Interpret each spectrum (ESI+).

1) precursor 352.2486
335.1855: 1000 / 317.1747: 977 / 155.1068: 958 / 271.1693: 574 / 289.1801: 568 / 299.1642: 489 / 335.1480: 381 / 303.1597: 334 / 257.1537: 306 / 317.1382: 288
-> Ion C20H34NO4+, likely [M+NH4]+ of C20H30O4; structure open. Confidence 0.94. Retention time: 8.2 min.
Annotated peaks: 155.1068 = C9H15O2+ | 257.1537 = C17H21O2+ (loss of C3H13NO2) | 271.1693 = C18H23O2+ (loss of C2H11NO2) | 289.1801 = C18H25O3+ (loss of C2H9NO)

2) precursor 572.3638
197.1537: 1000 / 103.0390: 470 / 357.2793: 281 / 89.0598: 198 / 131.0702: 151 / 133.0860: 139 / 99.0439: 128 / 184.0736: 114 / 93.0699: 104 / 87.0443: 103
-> Ion C26H54NO12+, likely [M+NH4]+ of C26H50O12; structure open. This scan alone may not settle the call. Confidence 0.90. Retention time: 8.3 min.
Annotated peaks: 87.0443 = C4H7O2+ | 89.0598 = C4H9O2+ | 93.0699 = C7H9+ | 99.0439 = C5H7O2+ | 103.0390 = C4H7O3+ | 131.0702 = C6H11O3+ | 133.0860 = C6H13O3+ | 184.0736 = C9H12O4+• | 197.1537 = C12H21O2+

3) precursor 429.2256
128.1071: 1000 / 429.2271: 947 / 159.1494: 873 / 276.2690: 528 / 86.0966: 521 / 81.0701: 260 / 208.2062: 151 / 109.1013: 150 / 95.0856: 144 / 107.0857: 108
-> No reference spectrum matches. Formula: undetermined. Low-mass fragments fit 159.1494 C8H19N2O+, 128.1071 C7H14NO+, 109.1013 C8H13+, 107.0857 C8H11+, 95.0856 C7H11+, 86.0966 C5H12N+, 81.0701 C6H9+. Possible markers: 86.0966 (leucine or isoleucine immonium). Retention time: 8.5 min.

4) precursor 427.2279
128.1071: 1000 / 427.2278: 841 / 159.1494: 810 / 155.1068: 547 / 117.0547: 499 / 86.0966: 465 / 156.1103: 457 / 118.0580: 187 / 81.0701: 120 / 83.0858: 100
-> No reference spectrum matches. Formula: undetermined. Low-mass fragments fit 159.1494 C8H19N2O+, 155.1068 C9H15O2+, 128.1071 C7H14NO+, 117.0547 C5H9O3+, 86.0966 C5H12N+, 83.0858 C6H11+, 81.0701 C6H9+. Possible markers: 86.0966 (leucine or isoleucine immonium). Retention time: 8.6 min.

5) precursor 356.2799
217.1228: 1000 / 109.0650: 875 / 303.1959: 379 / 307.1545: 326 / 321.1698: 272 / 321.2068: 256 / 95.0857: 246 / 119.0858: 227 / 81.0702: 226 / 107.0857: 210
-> Best ion formula, uncertain: C20H38NO4+. This scan alone may not settle the call. Confidence 0.89. Retention time: 8.6 min.
Annotated peaks: 81.0702 = C6H9+ | 95.0857 = C7H11+ | 107.0857 = C8H11+ | 109.0650 = C7H9O+ | 119.0858 = C9H11+

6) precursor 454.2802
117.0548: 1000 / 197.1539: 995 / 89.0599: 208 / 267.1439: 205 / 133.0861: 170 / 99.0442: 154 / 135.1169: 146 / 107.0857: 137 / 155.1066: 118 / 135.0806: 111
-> Best ion formula, uncertain: C24H40NO7+. Confidence 0.72. Retention time: 8.7 min.
Annotated peaks: 99.0442 = C5H7O2+ | 107.0857 = C8H11+ | 117.0548 = C5H9O3+ | 135.0806 = C9H11O+ | 135.1169 = C10H15+ | 155.1066 = C9H15O2+ | 197.1539 = C12H21O2+ | 267.1439 = C11H23O7+

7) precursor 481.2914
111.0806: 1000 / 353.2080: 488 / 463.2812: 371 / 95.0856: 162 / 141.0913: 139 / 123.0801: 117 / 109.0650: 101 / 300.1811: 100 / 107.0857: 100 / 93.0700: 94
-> Best ion formula, uncertain: C25H41N2O7+. Confidence 0.64. Retention time: 8.9 min.
Annotated peaks: 93.0700 = C7H9+ | 95.0856 = C7H11+ | 107.0857 = C8H11+ | 109.0650 = C7H9O+ | 111.0806 = C7H11O+ | 123.0801 = C8H11O+ | 141.0913 = C8H13O2+ | 300.1811 = C15H26NO5+ | 353.2080 = C18H29N2O5+ | 463.2812 = C25H39N2O6+ (loss of H2O)

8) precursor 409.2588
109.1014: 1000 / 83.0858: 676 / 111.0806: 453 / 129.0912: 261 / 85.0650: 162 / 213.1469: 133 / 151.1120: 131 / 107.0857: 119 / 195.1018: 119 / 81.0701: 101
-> Ion C23H37O6+, likely [M+H]+ of C23H36O6; structure open. Confidence 0.85. Retention time: 9.0 min.
Annotated peaks: 81.0701 = C6H9+ | 83.0858 = C6H11+ | 85.0650 = C5H9O+ | 107.0857 = C8H11+ | 109.1014 = C8H13+ | 111.0806 = C7H11O+ | 129.0912 = C7H13O2+ | 151.1120 = C10H15O+ | 195.1018 = C11H15O3+

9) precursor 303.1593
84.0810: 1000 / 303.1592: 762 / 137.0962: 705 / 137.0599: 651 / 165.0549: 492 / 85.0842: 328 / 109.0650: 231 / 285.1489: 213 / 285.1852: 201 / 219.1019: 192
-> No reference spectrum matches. Formula: undetermined. Losses from the precursor: H2O to 285.1489. Low-mass fragments fit 137.0962 C9H13O+, 137.0599 C8H9O2+, 109.0650 C7H9O+, 84.0810 C5H10N+. Possible markers: 84.0810 (lysine or pipecolate immonium). Retention time: 9.1 min.

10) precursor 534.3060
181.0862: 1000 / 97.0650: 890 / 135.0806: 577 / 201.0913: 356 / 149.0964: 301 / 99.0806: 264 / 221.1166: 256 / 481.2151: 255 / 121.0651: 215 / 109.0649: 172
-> Ion C29H44NO8+, likely [M+NH4]+ of C29H40O8; structure open. Confidence 0.85. Retention time: 9.2 min.
Annotated peaks: 97.0650 = C6H9O+ | 99.0806 = C6H11O+ | 109.0649 = C7H9O+ | 121.0651 = C8H9O+ | 135.0806 = C9H11O+ | 149.0964 = C10H13O+ | 181.0862 = C10H13O3+ | 201.0913 = C13H13O2+ | 221.1166 = C13H17O3+

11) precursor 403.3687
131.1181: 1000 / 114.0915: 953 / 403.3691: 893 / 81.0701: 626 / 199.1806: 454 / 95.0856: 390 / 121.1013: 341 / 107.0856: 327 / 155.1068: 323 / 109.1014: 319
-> Best ion formula, uncertain: C26H47N2O+. Confidence 0.85. Retention time: 9.3 min.
Chance of each structure for C26H46N2O [M+H]+: Cyclovirobuxine D, CNC(C)C1C(O)CC2(C)C3CCC4C(C)(C)C(NC)CCC45CC35CCC12C, p=23% | something else, p=77%
Annotated peaks: 81.0701 = C6H9+ | 95.0856 = C7H11+ | 107.0856 = C8H11+ | 109.1014 = C8H13+ | 114.0915 = C6H12NO+ | 121.1013 = C9H13+ | 131.1181 = C6H15N2O+ | 199.1806 = C11H23N2O+ | 403.3691 = C26H47N2O+ (precursor)

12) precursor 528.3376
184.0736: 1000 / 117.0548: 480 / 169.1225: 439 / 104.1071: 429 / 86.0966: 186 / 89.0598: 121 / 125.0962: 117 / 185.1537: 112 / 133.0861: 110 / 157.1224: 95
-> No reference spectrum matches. Formula: undetermined. Low-mass fragments fit 169.1225 C10H17O2+, 157.1224 C9H17O2+, 133.0861 C6H13O3+, 125.0962 C8H13O+, 117.0548 C5H9O3+, 104.1071 C5H14NO+, 89.0598 C4H9O2+, 86.0966 C5H12N+. Possible markers: 104.1071 (choline). Retention time: 9.3 min.

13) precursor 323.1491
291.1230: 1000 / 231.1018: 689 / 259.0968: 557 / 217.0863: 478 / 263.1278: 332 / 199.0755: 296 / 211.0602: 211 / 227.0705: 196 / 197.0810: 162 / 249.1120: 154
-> [M+H]+ of C17H22O6; a weak lead is COC(=O)CCC(C)=CCC1=C(C)C(=O)C(OC)=C(OC)C1=O or something close to it. Confidence 0.51. Retention time: 9.4 min.
Chance of each structure for C17H22O6 [M+H]+: COC(=O)CCC(C)=CCC1=C(C)C(=O)C(OC)=C(OC)C1=O, p=35% | COC(=O)C1CCC(C2=C(C)C(=O)C(OC)=C(OC)C2=O)CC1, p=3% | something else, p=62%
Annotated peaks: 197.0810 = C10H13O4+ | 211.0602 = C10H11O5+ | 217.0863 = C13H13O3+ | 227.0705 = C14H11O3+ (loss of C3H12O3) | 231.1018 = C14H15O3+ (loss of C3H8O3) | 249.1120 = C14H17O4+ (loss of C3H6O2) | 259.0968 = C15H15O4+ (loss of C2H8O2) | 263.1278 = C15H19O4+ (loss of C2H4O2) | 291.1230 = C16H19O5+ (loss of CH4O)

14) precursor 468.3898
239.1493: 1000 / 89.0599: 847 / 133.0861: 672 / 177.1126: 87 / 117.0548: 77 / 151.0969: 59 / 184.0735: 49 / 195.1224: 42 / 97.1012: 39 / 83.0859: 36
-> [M+NH4]+ of C24H50O7; a weak lead is Hexaethylene glycol monododecyl ether, CCCCCCCCCCCCOCCOCCOCCOCCOCCOCCO or something close to it. Confidence 0.52. Retention time: 9.7 min.
Chance of each structure for C24H50O7 [M+NH4]+: OCCCCCCCCCCCCCCOCCOCCOCCOCCOCCO (in silico), p=8% | CCCCCCCCCCCCC(O)COCCOCCOCCOCCOCCO, p=6% | Hexaethylene glycol monododecyl ether, CCCCCCCCCCCCOCCOCCOCCOCCOCCOCCO, p=4% | something else, p=82%
Annotated peaks: 117.0548 = C5H9O3+ | 151.0969 = C6H15O4+ | 195.1224 = C8H19O5+ | 239.1493 = C10H23O6+

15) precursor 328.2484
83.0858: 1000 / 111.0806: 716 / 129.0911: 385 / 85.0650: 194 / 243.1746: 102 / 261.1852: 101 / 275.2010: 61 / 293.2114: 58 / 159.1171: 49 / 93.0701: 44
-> Ion C18H34NO4+, likely [M+NH4]+ of C18H30O4; structure open. Confidence 0.86. Retention time: 9.8 min.
Annotated peaks: 83.0858 = C6H11+ | 85.0650 = C5H9O+ | 93.0701 = C7H9+ | 111.0806 = C7H11O+ | 129.0911 = C7H13O2+ | 159.1171 = C12H15+ | 243.1746 = C17H23O+ (loss of CH11NO3) | 261.1852 = C17H25O2+ (loss of CH9NO2) | 275.2010 = C18H27O2+ (loss of 2 H2O + NH3) | 293.2114 = C18H29O3+ (loss of H2O + NH3)

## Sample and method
Source given for the study: Ocean Environmental Samples
Mass spectrometer: Q Exactive
Method: Q Exactive
Project: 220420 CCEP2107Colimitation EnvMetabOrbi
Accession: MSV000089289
